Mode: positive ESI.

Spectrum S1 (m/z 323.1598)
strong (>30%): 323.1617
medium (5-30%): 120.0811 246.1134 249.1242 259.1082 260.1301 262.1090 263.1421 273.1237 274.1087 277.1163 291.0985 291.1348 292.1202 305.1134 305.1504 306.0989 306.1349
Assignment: Best ion formula, uncertain: C16H23N2O5+. (p = 0.81). Eluted at 237 s.
Annotated peaks: 323.1617: C16H23N2O5+ (precursor) | 306.1349: C16H20NO5+ | 305.1504: C16H21N2O4+ | 291.1348: C15H19N2O4+ | 274.1087: C15H16NO4+ | 273.1237: C15H17N2O3+ | 262.1090: C14H16NO4+ | 259.1082: C14H15N2O3+ | 249.1242: C13H17N2O3+ | 246.1134: C14H16NO3+ | 120.0811: C8H10N+

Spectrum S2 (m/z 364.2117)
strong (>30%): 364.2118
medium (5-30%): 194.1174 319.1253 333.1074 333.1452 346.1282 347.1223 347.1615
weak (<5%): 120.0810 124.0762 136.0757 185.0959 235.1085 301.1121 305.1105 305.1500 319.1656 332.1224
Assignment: Best ion formula, uncertain: C20H30NO5+. A better scan would help confirm this. Eluted at 237 s.

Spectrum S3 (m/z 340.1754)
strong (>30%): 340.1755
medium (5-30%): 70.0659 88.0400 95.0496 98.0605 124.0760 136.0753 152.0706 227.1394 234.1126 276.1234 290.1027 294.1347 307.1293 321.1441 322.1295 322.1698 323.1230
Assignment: The ion is C17H26NO6+. A better scan would help confirm this. (p = 0.95). Eluted at 231 s.
Annotated peaks: 340.1755: C17H26NO6+ (precursor) | 294.1347: C15H20NO5+ | 276.1234: C15H18NO4+ | 234.1126: C13H16NO3+ | 152.0706: C8H10NO2+ | 136.0753: C8H10NO+ | 124.0760: C7H10NO+ | 98.0605: C5H8NO+ | 95.0496: C6H7O+ | 88.0400: C3H6NO2+ | 70.0659: C4H8N+

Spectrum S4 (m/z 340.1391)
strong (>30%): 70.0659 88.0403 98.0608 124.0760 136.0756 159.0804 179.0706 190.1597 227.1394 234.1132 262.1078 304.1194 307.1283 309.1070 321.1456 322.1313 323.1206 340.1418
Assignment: C16H22NO7+; most likely C16H21NO7 as [M+H]+. No structure assigned. (p = 0.84). Eluted at 231 s.
Annotated peaks: 340.1418: C16H22NO7+ (precursor) | 304.1194: C16H18NO5+ | 262.1078: C14H16NO4+ | 234.1132: C13H16NO3+ | 190.1597: C13H20N+ | 179.0706: C10H11O3+ | 159.0804: C11H11O+ | 136.0756: C8H10NO+ | 124.0760: C7H10NO+ | 98.0608: C5H8NO+ | 88.0403: C3H6NO2+ | 70.0659: C4H8N+

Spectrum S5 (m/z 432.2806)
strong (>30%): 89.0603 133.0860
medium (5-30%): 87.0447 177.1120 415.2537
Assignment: [M+NH4]+ of C18H38O10, probably Nonaethylene glycol, OCCOCCOCCOCCOCCOCCOCCOCCOCCO. Likely class: Organooxygen compounds. (p = 0.88). Eluted at 236 s.
Chance of each structure for C18H38O10 [M+NH4]+: Nonaethylene glycol, OCCOCCOCCOCCOCCOCCOCCOCCOCCO (0.88) | not listed (0.12)
Annotated peaks: 415.2537: C18H39O10+ | 177.1120: C8H17O4+ (*CCOCCOCCOCCO) | 89.0603: C4H9O2+ (*CCOCCO) | 87.0447: C4H7O2+

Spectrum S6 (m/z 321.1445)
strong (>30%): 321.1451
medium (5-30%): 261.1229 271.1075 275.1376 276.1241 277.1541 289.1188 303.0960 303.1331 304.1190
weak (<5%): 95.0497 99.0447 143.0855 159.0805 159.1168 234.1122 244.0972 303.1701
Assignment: The ion is C16H21N2O5+. (p = 0.98). Eluted at 237 s.
Chance of each structure for C16H22N2O6 [M+H-H2O]+: Pyriferine b, C=C1CCC(OC)C(=O)C1=C(O)C1(C)NC(=O)CCC(N)C(=O)O1 (0.12) | not listed (0.88)
Annotated peaks: 321.1451: C16H21N2O5+ (precursor) | 304.1190: C16H18NO5+ | 289.1188: C15H17N2O4+ | 276.1241: C15H18NO4+ | 244.0972: C14H14NO3+ | 159.1168: C12H15+ | 159.0805: C11H11O+ | 143.0855: C11H11+ | 99.0447: C5H7O2+ | 95.0497: C6H7O+

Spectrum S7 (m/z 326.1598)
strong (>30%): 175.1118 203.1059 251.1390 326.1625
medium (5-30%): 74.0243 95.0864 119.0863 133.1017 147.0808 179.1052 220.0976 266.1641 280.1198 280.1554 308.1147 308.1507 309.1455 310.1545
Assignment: C16H24NO6+; most likely C16H23NO6 as [M+H]+. No structure assigned. (p = 0.79). Eluted at 230 s.
Annotated peaks: 326.1625: C16H24NO6+ (precursor) | 308.1507: C16H22NO5+ | 280.1554: C15H22NO4+ | 280.1198: C14H18NO5+ | 220.0976: C12H14NO3+ | 175.1118: C12H15O+ | 147.0808: C10H11O+ | 119.0863: C9H11+ | 95.0864: C7H11+ | 74.0243: C2H4NO2+

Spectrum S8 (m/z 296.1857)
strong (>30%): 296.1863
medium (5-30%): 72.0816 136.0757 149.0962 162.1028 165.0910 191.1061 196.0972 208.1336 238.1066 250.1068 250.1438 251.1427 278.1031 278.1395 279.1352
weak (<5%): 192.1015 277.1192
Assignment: C16H26NO4+; most likely C16H25NO4 as [M+H]+. No structure assigned. (p = 0.71). Eluted at 227 s.
Annotated peaks: 296.1863: C16H26NO4+ (precursor) | 250.1438: C14H20NO3+ | 208.1336: C12H18NO2+ | 196.0972: C10H14NO3+ | 165.0910: C10H13O2+ | 149.0962: C10H13O+ | 136.0757: C8H10NO+ | 72.0816: C4H10N+

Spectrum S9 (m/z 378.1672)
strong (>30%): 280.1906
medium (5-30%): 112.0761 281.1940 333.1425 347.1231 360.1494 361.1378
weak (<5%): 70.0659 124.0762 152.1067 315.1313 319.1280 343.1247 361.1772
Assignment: Neutral losses: H3PO4 to 280.1906. By mass alone: 112.0761 C6H10NO+. Eluted at 228 s.

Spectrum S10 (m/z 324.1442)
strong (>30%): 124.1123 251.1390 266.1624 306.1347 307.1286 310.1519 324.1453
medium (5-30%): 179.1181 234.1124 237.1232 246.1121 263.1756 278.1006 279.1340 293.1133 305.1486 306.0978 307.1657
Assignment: Best ion formula, uncertain: C16H22NO6+. A better scan would help confirm this. Eluted at 227 s.

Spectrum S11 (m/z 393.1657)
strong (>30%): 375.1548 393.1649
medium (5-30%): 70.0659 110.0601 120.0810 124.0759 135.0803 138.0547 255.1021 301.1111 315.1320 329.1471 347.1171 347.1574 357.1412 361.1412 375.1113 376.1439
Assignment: Best ion formula, uncertain: C19H25N2O7+. (p = 0.78). Eluted at 235 s.
Annotated peaks: 393.1649: C19H25N2O7+ (precursor) | 375.1548: C19H23N2O6+ | 361.1412: C18H21N2O6+ | 329.1471: C15H23NO7+• | 315.1320: C14H21NO7+• | 255.1021: C16H15O3+ | 138.0547: C7H8NO2+ | 135.0803: C9H11O+ | 124.0759: C7H10NO+ | 120.0810: C8H10N+ | 110.0601: C6H8NO+ | 70.0659: C4H8N+

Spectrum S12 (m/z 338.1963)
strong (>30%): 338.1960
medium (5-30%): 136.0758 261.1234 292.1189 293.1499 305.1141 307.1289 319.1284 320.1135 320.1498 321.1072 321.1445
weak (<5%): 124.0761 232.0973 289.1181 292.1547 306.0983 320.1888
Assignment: Best ion formula, uncertain: C18H28NO5+. A better scan would help confirm this. Eluted at 234 s.

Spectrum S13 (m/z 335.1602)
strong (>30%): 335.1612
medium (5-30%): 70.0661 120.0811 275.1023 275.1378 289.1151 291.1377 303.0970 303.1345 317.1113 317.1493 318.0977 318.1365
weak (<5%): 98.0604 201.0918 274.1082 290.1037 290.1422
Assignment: Best ion formula, uncertain: C17H23N2O5+. (p = 0.75). Eluted at 228 s.
Annotated peaks: 335.1612: C17H23N2O5+ (precursor) | 317.1493: C17H21N2O4+ | 303.1345: C16H19N2O4+ | 290.1037: C15H16NO5+ | 274.1082: C15H16NO4+ | 201.0918: C13H13O2+ | 120.0811: C8H10N+ | 98.0604: C5H8NO+ | 70.0661: C4H8N+

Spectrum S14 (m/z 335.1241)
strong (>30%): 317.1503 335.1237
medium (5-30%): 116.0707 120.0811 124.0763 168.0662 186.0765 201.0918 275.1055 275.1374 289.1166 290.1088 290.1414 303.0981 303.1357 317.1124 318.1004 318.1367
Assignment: Neutral losses: CH4O to 303.0981. By mass alone: 168.0662 C8H10NO3+, 124.0763 C7H10NO+, 120.0811 C8H10N+, 116.0707 C5H10NO2+. Eluted at 235 s.

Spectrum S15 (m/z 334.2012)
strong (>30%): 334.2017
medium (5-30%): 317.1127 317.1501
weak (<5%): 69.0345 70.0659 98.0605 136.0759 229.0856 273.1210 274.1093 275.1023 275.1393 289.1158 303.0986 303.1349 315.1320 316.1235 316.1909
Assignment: Best ion formula, uncertain: C19H28NO4+. Eluted at 227 s.

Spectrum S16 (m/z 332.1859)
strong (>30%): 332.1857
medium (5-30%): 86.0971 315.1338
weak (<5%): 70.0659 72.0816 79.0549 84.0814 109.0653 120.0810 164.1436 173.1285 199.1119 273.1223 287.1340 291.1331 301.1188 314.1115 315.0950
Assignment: Best ion formula, uncertain: C19H26NO4+. (p = 0.84). Eluted at 236 s.
Annotated peaks: 332.1857: C19H26NO4+ (precursor) | 199.1119: C14H15O+ | 164.1436: C11H18N+ | 120.0810: C8H10N+ | 109.0653: C7H9O+ | 86.0971: C5H12N+ | 84.0814: C5H10N+ | 79.0549: C6H7+ | 72.0816: C4H10N+ | 70.0659: C4H8N+

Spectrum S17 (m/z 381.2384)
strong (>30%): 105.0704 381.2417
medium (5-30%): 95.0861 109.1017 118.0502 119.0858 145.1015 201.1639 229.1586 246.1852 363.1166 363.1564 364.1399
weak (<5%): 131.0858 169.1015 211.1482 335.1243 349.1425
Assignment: Best ion formula, uncertain: C20H33N2O5+. Another ion of the same compound would help confirm this. (p = 0.55). Eluted at 227 s.
Annotated peaks: 381.2417: C20H33N2O5+ (precursor) | 246.1852: C16H24NO+ | 229.1586: C16H21O+ | 201.1639: C15H21+ | 169.1015: C13H13+ | 145.1015: C11H13+ | 131.0858: C10H11+ | 119.0858: C9H11+ | 118.0502: C4H8NO3+ | 109.1017: C8H13+ | 105.0704: C8H9+ | 95.0861: C7H11+

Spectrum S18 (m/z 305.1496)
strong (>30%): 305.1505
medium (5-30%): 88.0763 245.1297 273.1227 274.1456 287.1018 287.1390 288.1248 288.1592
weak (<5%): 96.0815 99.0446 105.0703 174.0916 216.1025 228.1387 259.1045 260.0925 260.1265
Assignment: C16H21N2O4+; most likely C16H20N2O4 as [M+H]+. No structure assigned. (p = 0.82). Eluted at 232 s.
Annotated peaks: 305.1505: C16H21N2O4+ (precursor) | 288.1248: C16H18NO4+ | 287.1390: C16H19N2O3+ | 260.0925: C14H14NO4+ | 245.1297: C14H17N2O2+ | 228.1387: C15H18NO+ | 216.1025: C13H14NO2+ | 174.0916: C11H12NO+ | 105.0703: C8H9+ | 99.0446: C5H7O2+ | 96.0815: C6H10N+ | 88.0763: C4H10NO+

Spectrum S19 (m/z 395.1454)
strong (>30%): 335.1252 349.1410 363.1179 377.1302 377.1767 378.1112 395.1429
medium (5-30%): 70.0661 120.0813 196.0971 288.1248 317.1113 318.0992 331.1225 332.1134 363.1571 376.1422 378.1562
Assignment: Neutral losses: CH2O2 to 349.1410, C2H4O2 to 335.1252. By mass alone: 120.0813 C8H10N+. Eluted at 233 s.

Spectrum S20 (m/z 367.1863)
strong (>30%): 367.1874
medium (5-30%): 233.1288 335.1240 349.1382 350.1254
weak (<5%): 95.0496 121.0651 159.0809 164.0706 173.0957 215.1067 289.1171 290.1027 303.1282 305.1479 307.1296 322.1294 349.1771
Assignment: Best ion formula, uncertain: C18H27N2O6+. Another ion of the same compound would help confirm this. (p = 0.78). Eluted at 234 s.
Annotated peaks: 367.1874: C18H27N2O6+ (precursor) | 349.1771: C18H25N2O5+ | 322.1294: C16H20NO6+ | 307.1296: C15H19N2O5+ | 290.1027: C15H16NO5+ | 233.1288: C13H17N2O2+ | 215.1067: C14H15O2+ | 173.0957: C12H13O+ | 164.0706: C9H10NO2+ | 159.0809: C11H11O+ | 121.0651: C8H9O+ | 95.0496: C6H7O+

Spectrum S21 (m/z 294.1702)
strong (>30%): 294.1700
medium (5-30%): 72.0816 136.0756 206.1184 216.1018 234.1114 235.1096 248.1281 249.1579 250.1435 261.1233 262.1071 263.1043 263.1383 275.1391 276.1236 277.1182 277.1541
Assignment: Best ion formula, uncertain: C16H24NO4+. A better scan would help confirm this. Eluted at 234 s.

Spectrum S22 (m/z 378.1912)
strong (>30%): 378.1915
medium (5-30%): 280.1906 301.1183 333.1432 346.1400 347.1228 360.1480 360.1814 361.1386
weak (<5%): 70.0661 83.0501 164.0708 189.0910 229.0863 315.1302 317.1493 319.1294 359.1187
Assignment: Best ion formula, uncertain: C20H28NO6+. Eluted at 238 s.

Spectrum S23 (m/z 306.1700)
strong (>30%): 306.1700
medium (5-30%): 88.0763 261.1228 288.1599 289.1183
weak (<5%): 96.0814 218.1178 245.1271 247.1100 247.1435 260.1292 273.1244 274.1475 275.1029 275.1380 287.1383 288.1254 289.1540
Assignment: Best ion formula, uncertain: C17H24NO4+. Eluted at 230 s.

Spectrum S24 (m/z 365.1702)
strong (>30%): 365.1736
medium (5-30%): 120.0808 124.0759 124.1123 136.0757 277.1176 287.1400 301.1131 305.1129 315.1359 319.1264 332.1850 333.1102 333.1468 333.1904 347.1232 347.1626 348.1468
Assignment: Best ion formula, uncertain: C18H25N2O6+. A better scan would help confirm this. (p = 0.86). Eluted at 230 s.
Annotated peaks: 365.1736: C18H25N2O6+ (precursor) | 347.1626: C18H23N2O5+ | 333.1468: C17H21N2O5+ | 315.1359: C17H19N2O4+ | 287.1400: C16H19N2O3+ | 136.0757: C8H10NO+ | 124.1123: C8H14N+ | 124.0759: C7H10NO+ | 120.0808: C8H10N+

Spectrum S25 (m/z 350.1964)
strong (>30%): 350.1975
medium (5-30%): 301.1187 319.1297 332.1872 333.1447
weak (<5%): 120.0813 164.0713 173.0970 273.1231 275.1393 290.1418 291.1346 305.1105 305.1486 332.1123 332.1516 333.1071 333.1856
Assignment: Best ion formula, uncertain: C19H28NO5+. A better scan would help confirm this. Eluted at 234 s.

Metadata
Source given for the study: environmental samples
Method: laboratory 12
Material: algae extract 15% in marine DOM
Extract: PPL solid-phase extraction
Title: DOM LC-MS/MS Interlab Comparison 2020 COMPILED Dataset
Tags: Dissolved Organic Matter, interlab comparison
